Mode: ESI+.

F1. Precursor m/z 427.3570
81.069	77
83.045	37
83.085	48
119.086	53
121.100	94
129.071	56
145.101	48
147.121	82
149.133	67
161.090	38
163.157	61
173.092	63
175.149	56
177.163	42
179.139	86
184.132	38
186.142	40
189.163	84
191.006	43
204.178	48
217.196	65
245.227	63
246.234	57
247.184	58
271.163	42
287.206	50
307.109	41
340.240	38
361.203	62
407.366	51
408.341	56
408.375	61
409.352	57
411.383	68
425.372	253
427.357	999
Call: Ion formula probably C29H47O2+. tR 488 s.

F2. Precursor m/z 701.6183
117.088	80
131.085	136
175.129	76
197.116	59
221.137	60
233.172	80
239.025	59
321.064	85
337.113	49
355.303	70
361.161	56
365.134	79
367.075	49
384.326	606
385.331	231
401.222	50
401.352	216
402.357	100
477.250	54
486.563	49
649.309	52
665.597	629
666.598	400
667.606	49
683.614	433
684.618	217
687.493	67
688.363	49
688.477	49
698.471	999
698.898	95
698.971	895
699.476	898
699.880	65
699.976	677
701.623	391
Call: Ion formula probably C44H81N2O4+. Some main peaks are unassigned, so the spectrum may be mixed. tR 489 s.

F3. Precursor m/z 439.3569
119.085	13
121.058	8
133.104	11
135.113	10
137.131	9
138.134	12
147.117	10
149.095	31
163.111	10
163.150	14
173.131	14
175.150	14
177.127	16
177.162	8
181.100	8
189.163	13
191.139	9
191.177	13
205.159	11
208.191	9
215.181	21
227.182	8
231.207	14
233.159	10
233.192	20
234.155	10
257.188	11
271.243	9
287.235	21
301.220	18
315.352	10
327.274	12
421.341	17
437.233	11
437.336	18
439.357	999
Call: Composition C30H47O2+; not identified further. tR 491 s.

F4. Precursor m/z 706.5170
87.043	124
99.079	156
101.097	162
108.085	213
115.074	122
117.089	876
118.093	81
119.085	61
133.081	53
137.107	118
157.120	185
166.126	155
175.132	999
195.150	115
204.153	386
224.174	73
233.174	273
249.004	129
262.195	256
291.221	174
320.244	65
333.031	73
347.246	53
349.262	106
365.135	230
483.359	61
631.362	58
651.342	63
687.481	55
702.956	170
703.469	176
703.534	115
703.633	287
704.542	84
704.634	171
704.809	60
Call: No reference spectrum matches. Formula: undetermined. Small ions: 137.107 C8H13N2+, 119.085 C9H11+, 101.097 C6H13O+. tR 493 s.

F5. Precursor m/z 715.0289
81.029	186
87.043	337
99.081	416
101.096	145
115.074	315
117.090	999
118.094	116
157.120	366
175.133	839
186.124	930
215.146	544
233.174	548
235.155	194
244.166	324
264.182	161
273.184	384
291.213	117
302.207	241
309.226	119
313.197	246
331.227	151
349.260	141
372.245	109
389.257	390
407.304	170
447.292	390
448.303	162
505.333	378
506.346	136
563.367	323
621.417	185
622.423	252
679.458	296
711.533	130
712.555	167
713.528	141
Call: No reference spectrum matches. Formula: undetermined. Small ions: 101.096 C6H13O+, 99.081 C6H11O+. tR 494 s.

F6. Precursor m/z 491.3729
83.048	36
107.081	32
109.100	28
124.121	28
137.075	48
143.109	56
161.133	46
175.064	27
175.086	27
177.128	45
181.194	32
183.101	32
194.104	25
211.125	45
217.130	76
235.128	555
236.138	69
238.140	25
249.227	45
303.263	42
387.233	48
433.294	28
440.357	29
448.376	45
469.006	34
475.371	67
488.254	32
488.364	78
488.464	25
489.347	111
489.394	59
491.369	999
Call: Ion formula probably C30H51O5+. tR 495 s.

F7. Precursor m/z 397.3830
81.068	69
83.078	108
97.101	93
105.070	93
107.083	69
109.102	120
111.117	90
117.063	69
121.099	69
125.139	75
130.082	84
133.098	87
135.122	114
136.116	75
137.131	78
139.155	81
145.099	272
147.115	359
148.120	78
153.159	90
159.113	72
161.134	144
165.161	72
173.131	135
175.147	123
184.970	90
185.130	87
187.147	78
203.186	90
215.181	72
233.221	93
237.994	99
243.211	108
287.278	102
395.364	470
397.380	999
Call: Ion formula probably C29H49+. tR 496 s.

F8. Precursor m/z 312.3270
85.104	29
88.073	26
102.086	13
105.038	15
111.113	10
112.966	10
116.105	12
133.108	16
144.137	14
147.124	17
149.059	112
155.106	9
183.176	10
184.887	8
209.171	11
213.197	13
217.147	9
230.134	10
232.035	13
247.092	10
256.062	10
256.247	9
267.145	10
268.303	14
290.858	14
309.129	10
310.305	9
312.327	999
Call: Ion formula probably C20H42NO+. A better scan would help confirm this. tR 496 s.

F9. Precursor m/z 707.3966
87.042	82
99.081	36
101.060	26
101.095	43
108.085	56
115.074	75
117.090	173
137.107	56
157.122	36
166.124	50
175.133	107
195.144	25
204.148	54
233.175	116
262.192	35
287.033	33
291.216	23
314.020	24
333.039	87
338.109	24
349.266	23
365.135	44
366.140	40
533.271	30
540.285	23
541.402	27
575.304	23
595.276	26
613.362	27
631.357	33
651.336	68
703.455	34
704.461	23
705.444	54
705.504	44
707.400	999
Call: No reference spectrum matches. Formula: undetermined. Precursor loses C4H8 to 651.336. Small ions: 137.107 C8H13N2+, 101.060 C5H9O2+, 99.081 C6H11O+. tR 498 s.

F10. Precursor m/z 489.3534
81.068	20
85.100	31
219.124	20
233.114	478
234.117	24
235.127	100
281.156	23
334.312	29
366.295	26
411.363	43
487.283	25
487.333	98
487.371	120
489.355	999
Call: Ion C28H50NaO5+, likely [M+Na]+ of C28H50O5; structure open. A better scan would help confirm this. tR 498 s.
Annotated peaks: 233.114: C12H18NaO3+ | 489.355: C28H50NaO5+ (precursor)

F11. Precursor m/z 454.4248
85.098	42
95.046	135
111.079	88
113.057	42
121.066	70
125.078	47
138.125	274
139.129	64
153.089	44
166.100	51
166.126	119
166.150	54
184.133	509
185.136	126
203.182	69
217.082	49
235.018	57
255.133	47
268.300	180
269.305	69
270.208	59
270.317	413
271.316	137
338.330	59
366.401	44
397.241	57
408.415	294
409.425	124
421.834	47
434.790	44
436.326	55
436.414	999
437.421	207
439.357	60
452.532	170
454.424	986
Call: Ion C28H56NO3+, likely [M+H]+ of C28H55NO3; structure open. A better scan would help confirm this. tR 498 s.
Candidates for C28H55NO3 [M+H]+, with the chance of each: 10-(octadecylamino)-10-oxodecanoic acid, CCCCCCCCCCCCCCCCCCNC(=O)CCCCCCCCC(=O)O (30%) | none of these (70%)
Annotated peaks: 184.133: C10H18NO2+ | 268.300: C18H38N+ (loss of C10H18O3) | 436.414: C28H54NO2+ (loss of H2O) | 454.424: C28H56NO3+ (precursor)

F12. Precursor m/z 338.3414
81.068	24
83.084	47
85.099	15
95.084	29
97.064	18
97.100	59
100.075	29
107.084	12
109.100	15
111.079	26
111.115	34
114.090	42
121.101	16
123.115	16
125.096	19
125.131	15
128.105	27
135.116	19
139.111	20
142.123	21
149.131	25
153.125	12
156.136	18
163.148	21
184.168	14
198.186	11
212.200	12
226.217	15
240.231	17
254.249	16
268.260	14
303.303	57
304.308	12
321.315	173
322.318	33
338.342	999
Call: A weak lead: FA 22:1 amide, C22H43NO, [M+H]+. A better scan would help confirm this. tR 499 s.
Annotated peaks: 97.064: C6H9O+ | 100.075: C5H10NO+ | 109.100: C8H13+ | 111.079: C7H11O+ | 121.101: C9H13+ | 125.096: C8H13O+ | 135.116: C10H15+ | 139.111: C9H15O+ (loss of C13H29N) | 142.123: C8H16NO+ (loss of C14H28) | 163.148: C12H19+ (loss of C10H25NO) | 198.186: C12H24NO+ (loss of C10H20) | 212.200: C13H26NO+ (loss of C9H18) | 226.217: C14H28NO+ (loss of C8H16) | 240.231: C15H30NO+ (loss of C7H14) | 303.303: C22H39+ (loss of H2O + NH3) | 321.315: C22H41O+ (loss of NH3) | 338.342: C22H44NO+ (precursor)

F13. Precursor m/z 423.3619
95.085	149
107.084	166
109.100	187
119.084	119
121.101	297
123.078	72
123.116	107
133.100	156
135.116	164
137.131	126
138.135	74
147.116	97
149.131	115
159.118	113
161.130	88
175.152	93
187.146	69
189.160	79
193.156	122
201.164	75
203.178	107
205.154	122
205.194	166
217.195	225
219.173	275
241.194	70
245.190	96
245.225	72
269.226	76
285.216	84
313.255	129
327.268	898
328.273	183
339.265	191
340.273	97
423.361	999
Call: Ion C30H47O+, likely [M+H]+ of C30H46O; structure open. tR 500 s.
Annotated peaks: 95.085: C7H11+ | 107.084: C8H11+ | 121.101: C9H13+ | 123.116: C9H15+ | 133.100: C10H13+ | 135.116: C10H15+ | 201.164: C15H21+ | 203.178: C15H23+ | 205.194: C15H25+ | 217.195: C16H25+ | 241.194: C18H25+ (loss of C12H22O) | 245.190: C17H25O+ (loss of C13H22) | 245.225: C18H29+ (loss of C12H18O) | 269.226: C20H29+ (loss of C10H18O) | 327.268: C23H35O+ (loss of C7H12) | 423.361: C30H47O+ (precursor)

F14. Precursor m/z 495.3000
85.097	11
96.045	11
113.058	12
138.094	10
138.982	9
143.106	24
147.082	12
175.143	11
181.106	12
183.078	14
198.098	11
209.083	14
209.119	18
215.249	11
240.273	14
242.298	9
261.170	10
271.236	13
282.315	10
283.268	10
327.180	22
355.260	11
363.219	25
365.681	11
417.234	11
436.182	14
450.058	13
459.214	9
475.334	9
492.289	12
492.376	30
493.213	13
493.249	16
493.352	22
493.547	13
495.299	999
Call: Composition C29H45NaO3P+; not identified further. This ion alone may not settle the call. tR 501 s.

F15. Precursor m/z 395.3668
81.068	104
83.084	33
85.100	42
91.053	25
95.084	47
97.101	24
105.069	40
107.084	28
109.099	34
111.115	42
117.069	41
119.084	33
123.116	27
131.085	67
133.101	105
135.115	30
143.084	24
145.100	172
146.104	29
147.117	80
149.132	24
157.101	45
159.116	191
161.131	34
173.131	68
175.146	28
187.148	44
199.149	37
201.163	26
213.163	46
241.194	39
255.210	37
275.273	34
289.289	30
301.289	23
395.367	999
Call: Ion formula probably C29H47+. Likely class: Steroids and steroid derivatives. tR 503 s.
Candidates, with the chance of each: Ikshusterol, CCC(CCC(C)C1CCC2C3C(O)C=C4CC(O)CCC4(C)C3CCC12C)C(C)C as [M+H-2H2O]+ (19%) | Stigmast-4-ene-3,6-diol, CCC(CCC(C)C1CCC2C3CC(O)C4=CC(O)CCC4(C)C3CCC12C)C(C)C as [M+H-2H2O]+ (4%) | CCC(CCC(C)C1CCC2C3C=CC4=CC=CCC4(C)C3CCC12C)C(C)C as [M+H]+ (4%) | none of these (73%)
Annotated peaks: 91.053: C7H7+ | 97.101: C7H13+ | 117.069: C9H9+ | 123.116: C9H15+ | 131.085: C10H11+ | 133.101: C10H13+ | 145.100: C11H13+ | 147.117: C11H15+ | 149.132: C11H17+ | 157.101: C12H13+ | 159.116: C12H15+ | 173.131: C13H17+ | 187.148: C14H19+ | 199.149: C15H19+ (loss of C14H28) | 201.163: C15H21+ (loss of C14H26) | 213.163: C16H21+ (loss of C13H26) | 241.194: C18H25+ (loss of C11H22) | 255.210: C19H27+ (loss of C10H20) | 275.273: C20H35+ (loss of C9H12) | 289.289: C21H37+ (loss of C8H10) | 301.289: C22H37+ (loss of C7H10) | 395.367: C29H47+ (precursor)

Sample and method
Sample origin: Homo sapiens
MS platform: maXis
Study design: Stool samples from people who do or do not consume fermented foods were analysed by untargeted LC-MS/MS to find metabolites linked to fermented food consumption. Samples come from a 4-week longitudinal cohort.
Run details: material: feces
Dataset: Danone fermentation study
